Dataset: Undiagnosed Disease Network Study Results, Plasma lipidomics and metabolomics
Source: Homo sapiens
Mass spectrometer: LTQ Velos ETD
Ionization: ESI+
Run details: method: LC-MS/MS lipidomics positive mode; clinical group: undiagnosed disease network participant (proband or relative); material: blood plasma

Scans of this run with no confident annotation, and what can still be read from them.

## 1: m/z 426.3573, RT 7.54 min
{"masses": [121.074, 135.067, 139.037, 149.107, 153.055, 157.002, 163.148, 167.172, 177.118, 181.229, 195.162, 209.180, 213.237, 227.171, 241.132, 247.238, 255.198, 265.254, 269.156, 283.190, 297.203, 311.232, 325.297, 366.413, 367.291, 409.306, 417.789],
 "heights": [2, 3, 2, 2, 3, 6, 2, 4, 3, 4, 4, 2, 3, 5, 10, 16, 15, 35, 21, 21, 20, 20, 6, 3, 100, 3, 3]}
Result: Best ion formula, uncertain: C25H48NO4+. Some main peaks are unassigned, so the spectrum may be mixed.

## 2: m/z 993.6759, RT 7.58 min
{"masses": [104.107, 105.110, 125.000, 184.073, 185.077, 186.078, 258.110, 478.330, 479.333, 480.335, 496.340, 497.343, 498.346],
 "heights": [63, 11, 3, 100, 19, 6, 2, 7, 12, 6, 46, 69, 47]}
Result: Best ion formula, uncertain: C48H101N2O14P2+. What was isolated is the M+2 isotope of that ion. Estimated probability 0.67.

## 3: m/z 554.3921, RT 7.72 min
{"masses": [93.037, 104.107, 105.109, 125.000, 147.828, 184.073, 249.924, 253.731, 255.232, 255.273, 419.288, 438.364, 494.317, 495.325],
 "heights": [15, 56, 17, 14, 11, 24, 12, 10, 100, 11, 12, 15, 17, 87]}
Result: Best ion formula, uncertain: C26H57N3O7P+. This scan alone may not settle the call.

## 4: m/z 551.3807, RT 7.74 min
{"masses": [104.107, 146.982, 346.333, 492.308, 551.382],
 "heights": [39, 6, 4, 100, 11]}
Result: Precursor loses C3H9N to 492.308. Fragments with one fitting formula: 104.107 C5H14NO+. Possible markers: 104.107 (choline). No formula scored well. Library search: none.

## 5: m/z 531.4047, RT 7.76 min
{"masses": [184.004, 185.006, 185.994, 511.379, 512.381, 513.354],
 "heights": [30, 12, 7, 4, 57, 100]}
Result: Best ion formula, uncertain: C33H55O5+. This scan alone may not settle the call. Some main peaks are unassigned, so the spectrum may be mixed.

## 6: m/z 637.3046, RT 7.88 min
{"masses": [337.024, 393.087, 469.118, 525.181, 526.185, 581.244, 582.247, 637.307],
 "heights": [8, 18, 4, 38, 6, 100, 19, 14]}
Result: Best ion formula, uncertain: C33H51O8P2+. Estimated probability 0.58.
Chance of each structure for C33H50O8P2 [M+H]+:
CC(C)(C)c1ccc(OP2(=O)OCC3(CO2)COP(=O)(Oc2ccc(C(C)(C)C)cc2C(C)(C)C)OC3)c(C(C)(C)C)c1, p=0.47
something else, p=0.53
Peak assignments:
637.307 = C33H51O8P2+ (precursor)
581.244 = C29H43O8P2+ (C4H8 lost)
525.181 = C25H35O8P2+
469.118 = C21H27O8P2+
393.087 = C15H23O8P2+
337.024 = C11H15O8P2+

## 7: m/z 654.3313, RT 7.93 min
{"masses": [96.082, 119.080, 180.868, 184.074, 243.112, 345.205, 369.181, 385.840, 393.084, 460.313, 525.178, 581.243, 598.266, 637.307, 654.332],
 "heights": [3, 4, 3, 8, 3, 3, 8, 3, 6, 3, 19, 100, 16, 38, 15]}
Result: Best ion formula, uncertain: C33H54NO8P2+. Estimated probability 0.58.
Chance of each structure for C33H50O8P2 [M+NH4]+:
CC(C)(C)c1ccc(OP2(=O)OCC3(CO2)COP(=O)(Oc2ccc(C(C)(C)C)cc2C(C)(C)C)OC3)c(C(C)(C)C)c1, p=0.33
something else, p=0.67
Peak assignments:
654.332 = C33H54NO8P2+ (precursor)
637.307 = C33H51O8P2+ (NH3 lost)
581.243 = C29H43O8P2+ (C4H11N lost)
369.181 = C19H30O5P+
184.074 = C5H15NO4P+

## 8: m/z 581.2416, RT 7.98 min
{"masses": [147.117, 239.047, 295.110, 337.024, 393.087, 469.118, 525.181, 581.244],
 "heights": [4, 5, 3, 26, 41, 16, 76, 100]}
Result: Precursor loses C4H8 to 525.181. Fragments with one fitting formula: 147.117 C11H15+. Formula candidates: C29H43O8P2+ (97% of fragment height). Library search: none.

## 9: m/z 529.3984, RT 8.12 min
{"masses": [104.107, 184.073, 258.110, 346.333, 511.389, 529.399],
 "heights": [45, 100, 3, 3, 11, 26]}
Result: Precursor loses H2O to 511.389. Formula candidates: C32H53N2O4+ (89% of fragment height). Top candidate: [M+H]+ of C32H52N2O4. If C32H53N2O4+: peaks explained: 511.389 C32H51N2O3+, 104.107 C5H14NO+. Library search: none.

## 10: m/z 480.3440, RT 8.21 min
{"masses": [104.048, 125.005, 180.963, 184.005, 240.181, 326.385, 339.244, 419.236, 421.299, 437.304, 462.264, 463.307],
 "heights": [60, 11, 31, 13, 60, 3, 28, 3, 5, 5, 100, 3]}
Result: The ion is C24H51NO6P+. This scan alone may not settle the call. Some main peaks are unassigned, so the spectrum may be mixed.

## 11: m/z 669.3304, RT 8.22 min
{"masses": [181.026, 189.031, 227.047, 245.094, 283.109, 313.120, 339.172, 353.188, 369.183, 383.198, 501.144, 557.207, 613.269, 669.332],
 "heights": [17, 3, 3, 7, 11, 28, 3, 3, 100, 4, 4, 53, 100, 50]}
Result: Precursor loses C4H8 to 613.269. Formula candidates: C34H55O9P2+ (100% of fragment height). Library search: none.

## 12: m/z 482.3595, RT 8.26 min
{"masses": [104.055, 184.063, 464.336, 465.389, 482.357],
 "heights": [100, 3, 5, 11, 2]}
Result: The ion is C24H53NO6P+. This scan alone may not settle the call. Some main peaks are unassigned, so the spectrum may be mixed.

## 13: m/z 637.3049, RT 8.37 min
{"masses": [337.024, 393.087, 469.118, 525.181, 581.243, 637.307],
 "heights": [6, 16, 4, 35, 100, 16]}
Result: Precursor loses C4H8 to 581.243. Formula candidates: C29H49O15+ (96% of fragment height). Top candidate: [M+H]+ of C29H48O15. If C29H49O15+: peaks explained: 581.243 C25H41O15+, 525.181 C21H33O15+, 393.087 C11H21O15+, 337.024 C7H13O15+. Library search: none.

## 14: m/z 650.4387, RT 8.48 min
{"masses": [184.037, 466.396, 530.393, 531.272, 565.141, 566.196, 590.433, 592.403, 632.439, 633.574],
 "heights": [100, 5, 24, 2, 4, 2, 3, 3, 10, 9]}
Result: Likely the lipid PC 25:1;O (C33H64NO9P, [M+H]+). This scan alone may not settle the call. Estimated probability 0.77.
Peak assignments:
184.037 = C4H11NO5P+

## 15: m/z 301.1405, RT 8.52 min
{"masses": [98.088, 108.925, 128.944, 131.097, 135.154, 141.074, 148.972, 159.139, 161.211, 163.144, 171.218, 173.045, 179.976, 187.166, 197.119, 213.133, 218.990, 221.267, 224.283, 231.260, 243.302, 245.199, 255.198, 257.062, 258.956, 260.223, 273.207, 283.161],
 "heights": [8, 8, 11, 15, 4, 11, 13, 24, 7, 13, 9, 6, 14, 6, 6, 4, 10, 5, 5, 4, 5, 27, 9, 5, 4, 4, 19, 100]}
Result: Best ion formula, uncertain: C16H22NaO4+. This scan alone may not settle the call.

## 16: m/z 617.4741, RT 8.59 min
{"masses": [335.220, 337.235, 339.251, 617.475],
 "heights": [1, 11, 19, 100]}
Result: Best ion formula, uncertain: C36H66NaO6+. Estimated probability 0.68.
Peak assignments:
617.475 = C36H66NaO6+ (precursor)
339.251 = C18H36NaO4+
337.235 = C18H34NaO4+
335.220 = C18H32NaO4+

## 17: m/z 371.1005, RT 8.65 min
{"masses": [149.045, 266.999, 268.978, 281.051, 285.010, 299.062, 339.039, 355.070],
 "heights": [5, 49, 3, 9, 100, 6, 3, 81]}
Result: Likely siloxane background ion. This scan alone may not settle the call. Estimated probability 0.93.

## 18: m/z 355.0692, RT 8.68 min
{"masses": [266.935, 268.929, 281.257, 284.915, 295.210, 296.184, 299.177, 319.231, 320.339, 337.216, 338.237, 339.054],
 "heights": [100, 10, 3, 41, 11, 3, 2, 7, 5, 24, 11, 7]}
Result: Likely siloxane background ion. This scan alone may not settle the call. Estimated probability 0.93.

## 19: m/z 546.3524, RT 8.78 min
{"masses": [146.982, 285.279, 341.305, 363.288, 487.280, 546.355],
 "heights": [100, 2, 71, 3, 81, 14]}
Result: Likely the lipid LPC 18:0 (C26H54NO7P, [M+Na]+). Estimated probability 0.73.
Peak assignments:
546.355 = C26H54NNaO7P+ (precursor)
487.280 = C23H45NaO7P+ (C3H9N lost)
341.305 = C21H41O3+
146.982 = C2H5NaO4P+
